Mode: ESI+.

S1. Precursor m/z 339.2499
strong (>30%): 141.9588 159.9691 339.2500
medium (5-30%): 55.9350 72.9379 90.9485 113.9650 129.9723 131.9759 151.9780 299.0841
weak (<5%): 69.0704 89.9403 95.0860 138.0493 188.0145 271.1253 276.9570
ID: Ion formula C18H36NaO4+; adduct and structure open. This ion alone may not settle the call. Much of the strong signal is not assigned to this ion. Eluted at 4.6 min.

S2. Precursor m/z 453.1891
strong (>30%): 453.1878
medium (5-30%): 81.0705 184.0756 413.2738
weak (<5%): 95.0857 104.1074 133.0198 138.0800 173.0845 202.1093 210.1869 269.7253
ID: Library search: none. Formula: undetermined. Low-mass fragments fit 104.1074 C5H14NO+, 95.0857 C7H11+, 81.0705 C6H9+. Eluted at 4.6 min.

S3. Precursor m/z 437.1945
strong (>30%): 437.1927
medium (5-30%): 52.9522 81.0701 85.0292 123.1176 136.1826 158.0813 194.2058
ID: Best ion formula, uncertain: C24H30NaO6+. This ion alone may not settle the call. Confidence 0.74. Eluted at 4.6 min.

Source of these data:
Source: Homo sapiens
Mass spectrometer: Q Exactive
Preparation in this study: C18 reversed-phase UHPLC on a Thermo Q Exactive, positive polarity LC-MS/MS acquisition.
Material: blood plasma
Method: C18 RP-UHPLC, positive mode, Q Exactive
Dataset: ONR HumanStudy
Keywords: Sleep
MassIVE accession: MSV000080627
